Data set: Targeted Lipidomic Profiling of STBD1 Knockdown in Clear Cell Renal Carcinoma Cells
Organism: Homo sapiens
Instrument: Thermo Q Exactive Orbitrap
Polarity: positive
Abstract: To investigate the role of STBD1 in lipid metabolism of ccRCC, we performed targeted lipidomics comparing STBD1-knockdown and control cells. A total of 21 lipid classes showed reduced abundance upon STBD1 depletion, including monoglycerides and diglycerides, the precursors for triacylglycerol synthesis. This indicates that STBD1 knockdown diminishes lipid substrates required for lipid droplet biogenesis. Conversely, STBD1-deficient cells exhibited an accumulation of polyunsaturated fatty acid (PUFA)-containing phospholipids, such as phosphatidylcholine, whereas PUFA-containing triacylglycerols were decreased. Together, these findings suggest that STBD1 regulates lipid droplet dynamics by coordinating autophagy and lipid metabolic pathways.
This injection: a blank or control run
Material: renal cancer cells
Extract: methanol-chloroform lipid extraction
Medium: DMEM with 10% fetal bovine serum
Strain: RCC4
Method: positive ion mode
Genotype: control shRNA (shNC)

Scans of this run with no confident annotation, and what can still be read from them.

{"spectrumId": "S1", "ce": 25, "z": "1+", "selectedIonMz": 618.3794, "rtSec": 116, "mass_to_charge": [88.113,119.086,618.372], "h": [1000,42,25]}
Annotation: Ranked ion formulas (unconfirmed): C38H52NO6+ 0.69. If C38H52NO6+: fragment formulas: 119.086 C9H11+, 88.113 C5H14N+.

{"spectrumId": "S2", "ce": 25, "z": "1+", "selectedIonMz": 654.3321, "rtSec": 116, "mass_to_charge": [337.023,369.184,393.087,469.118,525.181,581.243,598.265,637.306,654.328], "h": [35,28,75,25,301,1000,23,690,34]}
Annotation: Ion formula probably C33H54NO8P2+.

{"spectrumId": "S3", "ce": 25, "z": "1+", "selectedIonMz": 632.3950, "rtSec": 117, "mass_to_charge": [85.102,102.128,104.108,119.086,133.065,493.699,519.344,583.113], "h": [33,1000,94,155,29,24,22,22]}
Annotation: Ranked ion formulas (unconfirmed): C39H54NO6+ 0.79. If C39H54NO6+: main product ions: 119.086 C9H11+, 104.108 C5H14NO+, 102.128 C6H16N+.

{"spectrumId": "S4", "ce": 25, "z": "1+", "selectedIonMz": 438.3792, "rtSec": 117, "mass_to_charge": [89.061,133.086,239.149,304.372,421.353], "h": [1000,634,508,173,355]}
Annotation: Ion formula probably C23H52NO6+.
Annotated peaks: m/z 421.353 C23H49O6+
Chance of each structure for C23H48O6 [M+NH4]+: 2-[2-[2-[2-(2-tridecoxyethoxy)ethoxy]ethoxy]ethoxy]ethanol, CCCCCCCCCCCCCOCCOCCOCCOCCOCCO (0.35) | none of these (0.65)

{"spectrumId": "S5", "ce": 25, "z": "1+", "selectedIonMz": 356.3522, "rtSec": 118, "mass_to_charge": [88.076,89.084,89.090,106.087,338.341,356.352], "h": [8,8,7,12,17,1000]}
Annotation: Ion formula probably C22H46NO2+.
Annotated peaks: m/z 356.352 precursor | m/z 106.087 C4H12NO2+ | m/z 88.076 C4H10NO+
Chance of each structure: n-oleyldiethanolamine, CCCCCCCCC=CCCCCCCCCN(CCO)CCO as [M+H]+ (0.14) | 16-cyclohexylhexadecanoic acid, O=C(O)CCCCCCCCCCCCCCCC1CCCCC1 as [M+NH4]+ (0.05) | none of these (0.81)

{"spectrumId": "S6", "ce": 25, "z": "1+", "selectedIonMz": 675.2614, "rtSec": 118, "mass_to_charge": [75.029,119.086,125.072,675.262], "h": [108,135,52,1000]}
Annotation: Ion formula probably C33H50KO8P2+. Another ion of the same compound would help confirm this.

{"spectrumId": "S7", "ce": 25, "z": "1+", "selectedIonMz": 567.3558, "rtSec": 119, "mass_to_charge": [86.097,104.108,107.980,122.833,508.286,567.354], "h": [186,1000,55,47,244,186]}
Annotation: Ranked ion formulas (unconfirmed): C35H48N2NaO3+ 0.10. Mass differences fit C3H9N to 508.286. Fragments with one fitting formula: 104.108 C5H14NO+, 86.097 C5H12N+.

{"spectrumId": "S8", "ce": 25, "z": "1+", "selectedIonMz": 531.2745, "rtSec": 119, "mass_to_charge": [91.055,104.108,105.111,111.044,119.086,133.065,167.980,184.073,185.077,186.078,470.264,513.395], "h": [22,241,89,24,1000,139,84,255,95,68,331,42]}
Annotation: Fragments with one fitting formula: 133.065 C9H9O+, 119.086 C9H11+, 104.108 C5H14NO+.

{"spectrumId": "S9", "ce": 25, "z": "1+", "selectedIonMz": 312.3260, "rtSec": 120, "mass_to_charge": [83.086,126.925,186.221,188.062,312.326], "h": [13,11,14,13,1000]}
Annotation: Composition C20H42NO+; not identified further. This scan alone may not settle the call.

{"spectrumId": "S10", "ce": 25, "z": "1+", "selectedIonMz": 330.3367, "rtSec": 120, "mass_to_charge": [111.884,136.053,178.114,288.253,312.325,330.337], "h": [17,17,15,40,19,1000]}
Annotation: Ion formula probably C20H44NO2+. This scan alone may not settle the call.

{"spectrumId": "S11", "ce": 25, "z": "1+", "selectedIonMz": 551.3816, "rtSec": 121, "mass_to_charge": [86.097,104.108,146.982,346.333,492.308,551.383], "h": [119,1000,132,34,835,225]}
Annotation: Fragments with one fitting formula: 104.108 C5H14NO+, 86.097 C5H12N+.

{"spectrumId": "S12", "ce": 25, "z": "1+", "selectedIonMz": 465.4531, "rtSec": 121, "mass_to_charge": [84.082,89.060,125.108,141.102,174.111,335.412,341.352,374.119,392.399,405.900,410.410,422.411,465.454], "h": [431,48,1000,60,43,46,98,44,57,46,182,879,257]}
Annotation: Fragments with one fitting formula: 125.108 C7H13N2+, 84.082 C5H10N+.

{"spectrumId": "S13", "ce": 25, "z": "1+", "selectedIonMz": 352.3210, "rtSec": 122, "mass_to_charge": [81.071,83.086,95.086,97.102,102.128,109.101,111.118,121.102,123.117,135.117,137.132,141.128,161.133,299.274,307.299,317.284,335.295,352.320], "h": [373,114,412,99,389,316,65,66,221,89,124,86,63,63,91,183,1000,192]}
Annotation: Composition C22H42NO2+; not identified further.
Annotated peaks: m/z 352.320 precursor | m/z 317.284 C22H37O+ | m/z 299.274 C22H35+ | m/z 161.133 C12H17+ | m/z 141.128 C9H17O+ | m/z 137.132 C10H17+ | m/z 135.117 C10H15+ | m/z 123.117 C9H15+ | m/z 121.102 C9H13+ | m/z 111.118 C8H15+ | m/z 109.101 C8H13+ | m/z 97.102 C7H13+ | m/z 95.086 C7H11+ | m/z 83.086 C6H11+ | m/z 81.071 C6H9+

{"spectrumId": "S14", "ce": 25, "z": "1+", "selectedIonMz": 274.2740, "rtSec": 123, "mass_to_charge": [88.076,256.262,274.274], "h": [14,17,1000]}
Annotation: Composition C16H36NO2+; not identified further. This scan alone may not settle the call.

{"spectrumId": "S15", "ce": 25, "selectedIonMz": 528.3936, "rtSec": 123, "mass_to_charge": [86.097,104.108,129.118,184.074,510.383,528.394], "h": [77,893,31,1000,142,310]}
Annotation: Fragments with one fitting formula: 104.108 C5H14NO+, 86.097 C5H12N+.
